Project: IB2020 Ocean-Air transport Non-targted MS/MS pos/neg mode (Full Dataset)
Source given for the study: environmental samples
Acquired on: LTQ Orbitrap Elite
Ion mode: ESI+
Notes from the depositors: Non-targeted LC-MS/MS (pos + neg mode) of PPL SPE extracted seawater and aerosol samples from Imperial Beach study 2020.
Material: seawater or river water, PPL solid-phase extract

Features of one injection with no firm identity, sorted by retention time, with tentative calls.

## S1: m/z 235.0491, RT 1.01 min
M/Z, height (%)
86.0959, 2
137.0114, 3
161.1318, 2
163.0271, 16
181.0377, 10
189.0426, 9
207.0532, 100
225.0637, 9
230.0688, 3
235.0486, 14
Likely metal adduct ion.

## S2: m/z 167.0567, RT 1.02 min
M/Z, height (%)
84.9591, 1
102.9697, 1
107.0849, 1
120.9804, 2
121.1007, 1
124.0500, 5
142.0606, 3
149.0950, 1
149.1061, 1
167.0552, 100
Likely formula C6H6N4O2 ([M+H]+, ion C6H7N4O2+).

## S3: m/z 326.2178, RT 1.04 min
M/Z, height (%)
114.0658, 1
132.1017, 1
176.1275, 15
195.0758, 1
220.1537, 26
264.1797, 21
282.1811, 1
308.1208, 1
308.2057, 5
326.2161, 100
[M+H]+ of C14H31NO7; best candidate, uncertain: OCCOCCOCCN(CCOCCO)CCOCCO. Likely class: Benzene and substituted derivatives.
Possible structures for C14H31NO7 [M+H]+ (probability): OCCOCCOCCN(CCOCCO)CCOCCO 65% | 2-[bis[2-[2-(2-hydroxyethoxy)ethoxy]ethyl]amino]ethanol, OCCOCCOCCN(CCO)CCOCCOCCO 9% | something else 26%
Peak assignments: 326.2161 = precursor | 308.2057 = C14H30NO6+ (loss of H2O) | 264.1797 = C12H26NO5+ (loss of C2H6O2) | 220.1537 = C10H22NO4+ (loss of C4H10O3) | 176.1275 = C8H18NO3+ (loss of C6H14O4) | 132.1017 = C6H14NO2+ (loss of C8H18O5)

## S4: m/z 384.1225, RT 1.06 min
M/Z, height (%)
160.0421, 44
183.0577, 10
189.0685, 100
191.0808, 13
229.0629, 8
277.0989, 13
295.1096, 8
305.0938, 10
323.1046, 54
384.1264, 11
Tentatively amoxicilloic acid, CC1(C)SC(C(NC(=O)C(N)c2ccc(O)cc2)C(=O)O)NC1C(=O)O or a related isomer (C16H21N3O6S, [M+H]+). Likely class: Carboxylic acids and derivatives.
Possible structures for C16H21N3O6S [M+H]+ (probability): amoxicilloic acid, CC1(C)SC(C(NC(=O)C(N)c2ccc(O)cc2)C(=O)O)NC1C(=O)O 52% | CC(C)(S)C(N=CC(NC(=O)C(N)c1ccc(O)cc1)C(=O)O)C(=O)O 5% | something else 43%
Peak assignments: 323.1046 = C15H19N2O4S+ (loss of CH3NO2) | 305.0938 = C15H17N2O3S+ (loss of CH5NO3) | 295.1096 = C14H19N2O3S+ (loss of C2H3NO3) | 277.0989 = C14H17N2O2S+ (loss of C2H5NO4) | 229.0629 = C9H13N2O3S+ (loss of C7H9NO3) | 191.0808 = C10H11N2O2+ (loss of C6H11NO4S) | 183.0577 = C8H11N2OS+ | 160.0421 = C6H10NO2S+

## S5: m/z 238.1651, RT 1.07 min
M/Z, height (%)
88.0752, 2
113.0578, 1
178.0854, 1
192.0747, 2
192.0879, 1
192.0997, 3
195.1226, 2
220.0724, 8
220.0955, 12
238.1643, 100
The ion is C10H24NO5+. This scan alone may not settle the call.

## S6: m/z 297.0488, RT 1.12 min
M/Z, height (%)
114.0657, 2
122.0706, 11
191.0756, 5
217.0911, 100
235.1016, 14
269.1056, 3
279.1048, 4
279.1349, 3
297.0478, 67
Mass differences fit SO3 to 217.0911. Low-mass fragments fit 122.0706 C6H8N3+.

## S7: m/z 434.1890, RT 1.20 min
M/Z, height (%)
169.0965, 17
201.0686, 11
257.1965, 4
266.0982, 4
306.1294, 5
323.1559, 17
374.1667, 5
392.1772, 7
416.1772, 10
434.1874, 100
Formula candidates: C25H28N3O2S+, score 0.45. Mass differences fit H2O to 416.1772, C2H2O to 392.1772, C2H4O2 to 374.1667. Low-mass fragments fit 169.0965 C8H13N2O2+.

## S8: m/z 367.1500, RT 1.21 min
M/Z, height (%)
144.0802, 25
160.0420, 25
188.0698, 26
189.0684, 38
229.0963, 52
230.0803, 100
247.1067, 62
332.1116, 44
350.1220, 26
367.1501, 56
[M+H]+ of C17H22N2O7; probably 1-beta-D-Glucopyranosyl-L-tryptophan, NC(Cc1cn(C2OC(CO)C(O)C(O)C2O)c2ccccc12)C(=O)O or a near isomer.
Possible structures for C17H22N2O7 [M+H]+ (probability): Tryptophan 2-C-mannoside, NC(Cc1c(C2OC(CO)C(O)C(O)C2O)[nH]c2ccccc12)C(=O)O 30% | O=C(O)C1Cc2c([nH]c3ccccc23)C(C(O)C(O)C(O)C(O)CO)N1 12% | 1-beta-D-Glucopyranosyl-L-tryptophan, NC(Cc1cn(C2OC(CO)C(O)C(O)C2O)c2ccccc12)C(=O)O 10% | something else 48%
Peak assignments: 367.1501 = precursor | 350.1220 = C17H20NO7+ (loss of NH3) | 332.1116 = C17H18NO6+ (loss of H2O + NH3) | 247.1067 = C13H15N2O3+ (loss of C4H8O4) | 230.0803 = C13H12NO3+ (loss of C4H11NO4) | 229.0963 = C13H13N2O2+ (loss of C4H10O5) | 189.0684 = C15H9+ (loss of C2H14N2O7) | 188.0698 = C11H10NO2+ (loss of C6H13NO5) | 144.0802 = C10H10N+

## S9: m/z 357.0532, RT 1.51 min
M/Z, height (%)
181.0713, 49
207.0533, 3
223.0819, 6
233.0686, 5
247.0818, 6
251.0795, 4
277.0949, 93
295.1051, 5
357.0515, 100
Mass differences fit SO3 to 277.0949.

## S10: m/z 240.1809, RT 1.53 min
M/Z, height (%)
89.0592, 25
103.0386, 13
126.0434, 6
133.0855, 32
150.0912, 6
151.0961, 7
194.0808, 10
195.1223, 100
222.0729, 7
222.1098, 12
Likely formula C10H22O5 ([M+NH4]+, ion C10H26NO5+). Likely class: Organooxygen compounds. This scan alone may not settle the call.
Possible structures for C10H22O5 [M+NH4]+ (probability): 3,6,9,12-Tetraoxatetradecan-1-ol, CCOCCOCCOCCOCCO 35% | something else 65%
Peak assignments: 195.1223 = C8H19O5+ (loss of C2H7N) | 151.0961 = C6H15O4+ (loss of C4H11NO) | 103.0386 = C4H7O3+ (loss of C6H19NO2) | 89.0592 = C4H9O2+ (loss of C6H17NO3)

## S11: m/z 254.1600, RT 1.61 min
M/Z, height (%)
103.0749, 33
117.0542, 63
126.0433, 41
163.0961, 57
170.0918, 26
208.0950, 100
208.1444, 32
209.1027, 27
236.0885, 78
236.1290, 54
The ion is C10H24NO6+. This scan alone may not settle the call.

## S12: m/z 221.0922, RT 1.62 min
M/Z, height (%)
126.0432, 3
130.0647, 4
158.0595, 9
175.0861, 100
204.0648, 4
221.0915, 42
[M+H]+ of C11H12N2O3; best candidate, uncertain: Oxindolylalanine, NC(CC1C(=O)Nc2ccccc21)C(=O)O. Likely class: Indoles and derivatives.
Possible structures for C11H12N2O3 [M+H]+ (probability): Oxindolylalanine, NC(CC1C(=O)Nc2ccccc21)C(=O)O 63% | O=C(O)C1CC2c3ccccc3NOC2N1 4% | 2-(3-amino-2-oxo-3,4-dihydro-1H-quinolin-4-yl)acetic acid, NC1C(=O)Nc2ccccc2C1CC(=O)O 4% | O=C(O)C1CC2(O)c3ccccc3NC2N1 3% | something else 26%
Peak assignments: 221.0915 = precursor | 175.0861 = C10H11N2O+ (loss of CH2O2) | 158.0595 = C10H8NO+ (loss of CH5NO2) | 130.0647 = C9H8N+ (loss of C2H5NO3)

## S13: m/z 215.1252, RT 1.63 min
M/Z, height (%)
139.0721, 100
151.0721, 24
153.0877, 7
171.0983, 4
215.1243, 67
Tentatively 2-N,4-N-bis(methoxymethyl)-1,3,5-triazine-2,4,6-triamine, COCNc1nc(N)nc(NCOC)n1 or a related isomer (C7H14N6O2, [M+H]+).
Possible structures for C7H14N6O2 [M+H]+ (probability): 2-N,2-N-bis(methoxymethyl)-1,3,5-triazine-2,4,6-triamine, COCN(COC)c1nc(N)nc(N)n1 30% | 2-N,4-N-bis(methoxymethyl)-1,3,5-triazine-2,4,6-triamine, COCNc1nc(N)nc(NCOC)n1 30% | something else 40%

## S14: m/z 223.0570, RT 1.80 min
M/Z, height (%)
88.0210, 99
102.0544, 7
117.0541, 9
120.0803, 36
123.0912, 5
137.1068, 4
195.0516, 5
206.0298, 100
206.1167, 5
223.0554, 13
Mass differences fit NH3 to 206.0298. Low-mass fragments fit 117.0541 C5H9O3+, 102.0544 C4H8NO2+.

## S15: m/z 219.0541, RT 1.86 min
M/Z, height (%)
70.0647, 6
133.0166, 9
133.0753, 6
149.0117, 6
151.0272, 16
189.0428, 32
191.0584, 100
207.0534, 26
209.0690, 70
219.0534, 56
Likely calcium adduct ion: CaC7H15O5+.

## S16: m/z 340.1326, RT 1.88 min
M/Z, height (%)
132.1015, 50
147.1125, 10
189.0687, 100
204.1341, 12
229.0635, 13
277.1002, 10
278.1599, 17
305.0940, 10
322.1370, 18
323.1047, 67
Likely formula C15H21N3O4S ([M+H]+, ion C15H22N3O4S+). Likely class: Carboxylic acids and derivatives.
Possible structures for C15H21N3O4S [M+H]+ (probability): CC1(C)SC(CNC(=O)C(N)c2ccc(O)cc2)NC1C(=O)O 49% | something else 51%
Peak assignments: 323.1047 = C15H19N2O4S+ (loss of NH3) | 305.0940 = C15H17N2O3S+ (loss of H2O + NH3) | 277.1002 = C14H17N2O2S+ (loss of CH5NO2) | 229.0635 = C9H13N2O3S+ (loss of C6H9NO) | 204.1341 = C8H18N3O3+ (loss of C7H4OS) | 189.0687 = C7H13N2O2S+ (loss of C8H9NO2) | 147.1125 = C6H15N2O2+ (loss of C9H7NO2S) | 132.1015 = C6H14NO2+

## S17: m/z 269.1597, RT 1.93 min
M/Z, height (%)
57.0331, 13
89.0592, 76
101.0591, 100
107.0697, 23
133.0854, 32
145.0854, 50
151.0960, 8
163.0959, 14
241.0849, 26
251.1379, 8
Formula candidates: C11H25O7+, score 0.63. The first would be C11H24O7 as [M+H]+. Under C11H25O7+: fragments: 163.0959 C7H15O4+, 151.0960 C6H15O4+, 145.0854 C7H13O3+, 133.0854 C6H13O3+, 107.0697 C4H11O3+, 101.0591 C5H9O2+, 89.0592 C4H9O2+, 57.0331 C3H5O+.

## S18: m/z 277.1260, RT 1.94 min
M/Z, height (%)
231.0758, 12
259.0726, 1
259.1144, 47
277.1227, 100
Formula candidates: C16H21O2S+, score 0.46. Mass differences fit H2O to 259.1144.

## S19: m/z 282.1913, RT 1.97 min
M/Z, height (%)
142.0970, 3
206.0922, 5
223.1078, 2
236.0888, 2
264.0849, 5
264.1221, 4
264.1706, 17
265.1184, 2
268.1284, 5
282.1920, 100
Low-mass fragments fit 142.0970 C6H12N3O+.

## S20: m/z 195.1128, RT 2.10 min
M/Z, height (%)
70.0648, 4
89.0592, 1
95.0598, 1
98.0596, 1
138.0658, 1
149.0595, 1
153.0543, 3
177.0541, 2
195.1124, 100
Tentatively O=C1C2CCCN2C(=O)C2CCCN12 or a related isomer (C10H14N2O2, [M+H]+).
Possible structures for C10H14N2O2 [M+H]+ (probability): O=C1C2CCCN2C(=O)C2CCCN12 55% | C=CCC1NC(=O)C2CCCN2C1=O 4% | something else 41%
Peak assignments: 195.1124 = precursor | 149.0595 = C9H9O2+ (loss of CH6N2) | 98.0596 = C5H8NO+ (loss of C5H7NO) | 95.0598 = C5H7N2+ (loss of C5H8O2) | 70.0648 = C4H8N+ (loss of C6H7NO2)

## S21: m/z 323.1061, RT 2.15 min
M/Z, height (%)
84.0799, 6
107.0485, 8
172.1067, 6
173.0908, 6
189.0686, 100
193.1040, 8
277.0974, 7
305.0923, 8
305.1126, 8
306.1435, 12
Best ion formula, uncertain: C15H19N2O4S+.
Peak assignments: 193.1040 = C12H17S+ (loss of C3H2N2O4) | 189.0686 = C7H13N2O2S+ (loss of C8H6O2) | 173.0908 = C7H13N2O3+ (loss of C8H6OS) | 107.0485 = C7H7O+ | 84.0799 = C5H10N+

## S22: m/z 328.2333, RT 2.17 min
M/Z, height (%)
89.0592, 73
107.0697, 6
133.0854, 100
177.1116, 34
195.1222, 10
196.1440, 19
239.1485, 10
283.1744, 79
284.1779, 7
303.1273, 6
[M+NH4]+ of C14H30O7; best candidate, uncertain: CCOCCOCCOCCOCCOCCOCCO. Likely class: Organooxygen compounds.
Possible structures for C14H30O7 [M+NH4]+ (probability): CCOCCOCCOCCOCCOCCOCCO 61% | something else 39%
Peak assignments: 283.1744 = C12H27O7+ (loss of C2H7N) | 239.1485 = C10H23O6+ (loss of C4H11NO) | 195.1222 = C8H19O5+ (loss of C6H15NO2) | 177.1116 = C8H17O4+ (loss of C6H17NO3) | 133.0854 = C6H13O3+ (loss of C8H21NO4) | 107.0697 = C4H11O3+ | 89.0592 = C4H9O2+

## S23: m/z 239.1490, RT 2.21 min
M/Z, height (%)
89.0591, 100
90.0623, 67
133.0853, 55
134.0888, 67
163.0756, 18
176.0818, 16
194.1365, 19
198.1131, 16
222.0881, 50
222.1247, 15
[M+H]+ of C10H22O6; probably pentaethylene glycol, OCCOCCOCCOCCOCCO or a near isomer. Some main peaks are unassigned, so the spectrum may be mixed.

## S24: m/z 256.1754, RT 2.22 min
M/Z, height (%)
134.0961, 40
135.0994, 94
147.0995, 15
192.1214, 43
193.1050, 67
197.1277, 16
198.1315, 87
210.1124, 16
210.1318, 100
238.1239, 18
The ion is C10H26NO6+. This ion alone may not settle the call.

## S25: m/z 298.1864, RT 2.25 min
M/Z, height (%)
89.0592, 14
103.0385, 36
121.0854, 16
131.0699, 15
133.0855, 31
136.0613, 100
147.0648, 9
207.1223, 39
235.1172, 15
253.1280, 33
Likely formula C12H24O7 ([M+NH4]+, ion C12H28NO7+). This scan alone may not settle the call.
Possible structures for C12H24O7 [M+NH4]+ (probability): CCOC(=O)COCCOCCOCCOCCO 21% | something else 79%
Peak assignments: 253.1280 = C10H21O7+ (loss of C2H7N) | 235.1172 = C10H19O6+ (loss of C2H9NO) | 207.1223 = C9H19O5+ (loss of C3H9NO2) | 147.0648 = C6H11O4+ (loss of C6H17NO3) | 133.0855 = C6H13O3+ (loss of C6H15NO4) | 131.0699 = C6H11O3+ (loss of C6H17NO4) | 121.0854 = C5H13O3+ (loss of C7H15NO4) | 103.0385 = C4H7O3+ (loss of C8H21NO4) | 89.0592 = C4H9O2+

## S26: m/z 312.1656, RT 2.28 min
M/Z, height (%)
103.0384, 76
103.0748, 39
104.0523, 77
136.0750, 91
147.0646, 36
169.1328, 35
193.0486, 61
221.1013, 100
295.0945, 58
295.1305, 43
Best ion formula, uncertain: C12H26NO8+. This scan alone may not settle the call.

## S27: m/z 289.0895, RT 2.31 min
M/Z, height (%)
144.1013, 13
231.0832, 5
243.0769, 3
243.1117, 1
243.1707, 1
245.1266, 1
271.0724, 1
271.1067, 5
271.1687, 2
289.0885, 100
Best ion formula, uncertain: C10H18NaO8+. This scan alone may not settle the call.

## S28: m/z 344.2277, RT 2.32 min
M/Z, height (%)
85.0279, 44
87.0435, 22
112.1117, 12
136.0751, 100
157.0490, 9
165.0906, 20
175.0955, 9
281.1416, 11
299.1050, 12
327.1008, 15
The ion is C14H34NO8+. Likely class: Organooxygen compounds. This scan alone may not settle the call.
Peak assignments: 175.0955 = C8H15O4+ (loss of C6H19NO4) | 165.0906 = C10H13O2+ (loss of C4H21NO6) | 157.0490 = C7H9O4+ (loss of C7H25NO4) | 87.0435 = C4H7O2+ | 85.0279 = C4H5O2+

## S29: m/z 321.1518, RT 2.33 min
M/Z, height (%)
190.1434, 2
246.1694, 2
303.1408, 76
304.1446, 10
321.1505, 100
Formula candidates: C18H25O3S+, score 0.29. Mass differences fit H2O to 303.1408.

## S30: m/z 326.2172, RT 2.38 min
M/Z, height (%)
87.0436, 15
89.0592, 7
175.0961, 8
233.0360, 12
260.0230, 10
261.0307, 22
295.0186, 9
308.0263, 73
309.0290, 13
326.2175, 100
Likely formula C14H28O7 ([M+NH4]+, ion C14H32NO7+).

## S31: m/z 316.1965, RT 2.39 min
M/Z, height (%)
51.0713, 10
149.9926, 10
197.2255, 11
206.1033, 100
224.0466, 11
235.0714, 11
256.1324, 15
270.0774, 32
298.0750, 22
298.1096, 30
Best ion formula, uncertain: C12H30NO8+. This ion alone may not settle the call.

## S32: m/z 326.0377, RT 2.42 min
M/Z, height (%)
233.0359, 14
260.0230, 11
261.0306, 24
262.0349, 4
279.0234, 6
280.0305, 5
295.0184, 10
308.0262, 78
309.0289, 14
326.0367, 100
Likely Urothion, CSc1c(C(O)CO)sc2nc3nc(N)[nH]c(=O)c3nc12 (C11H11N5O3S2, [M+H]+). Likely class: Pteridines and derivatives.
Possible structures for C11H11N5O3S2 [M+H]+ (probability): Urothion, CSc1c(C(O)CO)sc2nc3nc(N)[nH]c(=O)c3nc12 77% | something else 23%
Peak assignments: 326.0367 = precursor | 308.0262 = C11H10N5O2S2+ (loss of H2O) | 295.0184 = C10H9N5O2S2+• | 280.0305 = C10H10N5OS2+ (loss of CH2O2) | 261.0306 = C10H7N5O2S+• | 260.0230 = C10H6N5O2S+ (loss of CH6OS) | 233.0359 = C9H7N5OS+•

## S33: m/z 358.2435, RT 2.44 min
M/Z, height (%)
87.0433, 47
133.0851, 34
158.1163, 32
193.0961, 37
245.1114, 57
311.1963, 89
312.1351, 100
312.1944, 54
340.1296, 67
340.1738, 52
Best ion formula, uncertain: C15H36NO8+. This scan alone may not settle the call.

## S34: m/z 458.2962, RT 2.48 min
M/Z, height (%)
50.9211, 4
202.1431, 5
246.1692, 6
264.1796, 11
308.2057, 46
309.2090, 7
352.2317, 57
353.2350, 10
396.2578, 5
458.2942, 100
Likely formula C20H43NO10 ([M+H]+, ion C20H44NO10+).
Possible structures for C20H43NO10 [M+H]+ (probability): OCCOCCOCCOCCN(CCOCCOCCO)CCOCCOCCO (in silico) 15% | OCCOCCOCCOCCN(CCOCCO)CCOCCOCCOCCO (in silico) 3% | something else 82%
Peak assignments: 458.2942 = precursor | 396.2578 = C18H38NO8+ (loss of C2H6O2) | 352.2317 = C16H34NO7+ (loss of C4H10O3) | 308.2057 = C14H30NO6+ (loss of C6H14O4) | 264.1796 = C12H26NO5+ (loss of C8H18O5) | 246.1692 = C12H24NO4+ | 202.1431 = C10H20NO3+
